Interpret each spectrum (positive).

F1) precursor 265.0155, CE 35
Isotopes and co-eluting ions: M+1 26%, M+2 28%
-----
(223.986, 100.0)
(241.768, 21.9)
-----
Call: Reads as inorganic or metal-containing ion. A better scan would help confirm this. (p = 0.78). Eluted at 4.7 min.

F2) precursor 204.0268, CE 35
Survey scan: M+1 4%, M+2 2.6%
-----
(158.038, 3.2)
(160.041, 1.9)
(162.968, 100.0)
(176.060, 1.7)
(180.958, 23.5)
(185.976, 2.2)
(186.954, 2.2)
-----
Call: Reads as inorganic or metal-containing ion. (p = 0.65). Eluted at 3.5 min.

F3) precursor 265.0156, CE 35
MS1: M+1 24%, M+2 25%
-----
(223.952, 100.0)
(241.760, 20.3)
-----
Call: Reads as inorganic or metal-containing ion. A better scan would help confirm this. (p = 0.78). Eluted at 4.7 min.

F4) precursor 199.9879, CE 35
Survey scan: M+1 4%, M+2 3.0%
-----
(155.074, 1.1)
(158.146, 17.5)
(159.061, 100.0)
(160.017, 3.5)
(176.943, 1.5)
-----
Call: Reads as inorganic or metal-containing ion. A better scan would help confirm this. (p = 0.78). Eluted at 2.1 min.

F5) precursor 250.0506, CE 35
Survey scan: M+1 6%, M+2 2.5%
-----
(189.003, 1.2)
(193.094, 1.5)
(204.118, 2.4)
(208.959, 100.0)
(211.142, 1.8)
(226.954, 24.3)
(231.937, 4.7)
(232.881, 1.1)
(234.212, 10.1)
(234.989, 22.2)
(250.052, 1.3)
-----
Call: Reads as inorganic or metal-containing ion. A better scan would help confirm this. (p = 0.78). Eluted at 5.2 min.

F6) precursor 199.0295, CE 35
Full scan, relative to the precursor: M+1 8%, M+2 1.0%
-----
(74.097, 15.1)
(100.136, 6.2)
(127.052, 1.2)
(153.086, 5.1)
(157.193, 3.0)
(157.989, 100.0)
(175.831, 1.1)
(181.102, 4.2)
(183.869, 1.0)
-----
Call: Reads as inorganic or metal-containing ion. A better scan would help confirm this. (p = 0.78). Eluted at 1.1 min.

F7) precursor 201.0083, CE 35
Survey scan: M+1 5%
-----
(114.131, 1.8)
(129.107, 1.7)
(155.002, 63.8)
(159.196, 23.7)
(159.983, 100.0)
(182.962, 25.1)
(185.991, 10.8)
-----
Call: Reads as inorganic or metal-containing ion. A better scan would help confirm this. (p = 0.78). Eluted at 3.0 min.

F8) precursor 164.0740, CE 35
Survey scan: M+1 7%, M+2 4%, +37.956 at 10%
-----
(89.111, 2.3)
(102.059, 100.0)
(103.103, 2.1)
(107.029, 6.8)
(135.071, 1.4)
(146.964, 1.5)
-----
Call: Ion formula probably C6H14NO2S+. Eluted at 5.2 min.

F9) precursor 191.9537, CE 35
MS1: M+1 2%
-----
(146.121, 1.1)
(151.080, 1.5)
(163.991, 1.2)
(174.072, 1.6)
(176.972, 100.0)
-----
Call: Reads as inorganic or metal-containing ion. (p = 0.65). Eluted at 4.5 min.

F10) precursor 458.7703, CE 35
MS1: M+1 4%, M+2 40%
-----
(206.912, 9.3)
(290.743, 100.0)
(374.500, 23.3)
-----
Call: Reads as inorganic or metal-containing ion. (p = 0.80). Eluted at 5.3 min.

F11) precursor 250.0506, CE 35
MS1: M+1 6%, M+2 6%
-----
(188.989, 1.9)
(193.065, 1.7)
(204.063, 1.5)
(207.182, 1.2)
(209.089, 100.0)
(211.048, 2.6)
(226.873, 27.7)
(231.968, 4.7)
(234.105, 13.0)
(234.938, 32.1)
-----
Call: Reads as inorganic or metal-containing ion. A better scan would help confirm this. (p = 0.78). Eluted at 4.2 min.

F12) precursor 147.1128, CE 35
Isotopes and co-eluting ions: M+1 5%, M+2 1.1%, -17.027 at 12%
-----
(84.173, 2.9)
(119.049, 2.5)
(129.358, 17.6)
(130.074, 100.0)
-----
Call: Ion formula probably C6H15N2O2+. Eluted at 5.1 min.

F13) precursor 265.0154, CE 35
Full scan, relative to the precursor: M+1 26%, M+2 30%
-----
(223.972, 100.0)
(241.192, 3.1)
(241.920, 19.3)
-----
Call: Reads as inorganic or metal-containing ion. A better scan would help confirm this. (p = 0.78). Eluted at 4.7 min.

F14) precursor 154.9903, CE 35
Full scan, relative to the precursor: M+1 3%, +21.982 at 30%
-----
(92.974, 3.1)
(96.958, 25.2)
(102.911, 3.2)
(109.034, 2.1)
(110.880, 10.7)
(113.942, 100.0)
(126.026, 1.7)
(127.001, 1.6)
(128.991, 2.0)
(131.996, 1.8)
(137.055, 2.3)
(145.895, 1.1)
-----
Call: Reads as inorganic or metal-containing ion. (p = 0.65). Eluted at 1.8 min.

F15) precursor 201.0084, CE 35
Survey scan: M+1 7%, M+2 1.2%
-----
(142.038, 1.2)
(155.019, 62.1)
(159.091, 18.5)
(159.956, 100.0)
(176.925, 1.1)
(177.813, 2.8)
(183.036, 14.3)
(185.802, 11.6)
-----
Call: Reads as inorganic or metal-containing ion. A better scan would help confirm this. (p = 0.78). Eluted at 1.3 min.

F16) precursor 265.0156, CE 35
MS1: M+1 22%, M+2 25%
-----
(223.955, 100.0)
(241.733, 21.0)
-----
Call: Reads as inorganic or metal-containing ion. A better scan would help confirm this. (p = 0.78). Eluted at 4.7 min.

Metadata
Listed for the study as a whole: Physcomitrium patens, blank sample
Acquired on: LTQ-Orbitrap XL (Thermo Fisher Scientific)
This injection: tissue: gametophore; organism: Physcomitrium patens; treatment: 18O treatment
Study: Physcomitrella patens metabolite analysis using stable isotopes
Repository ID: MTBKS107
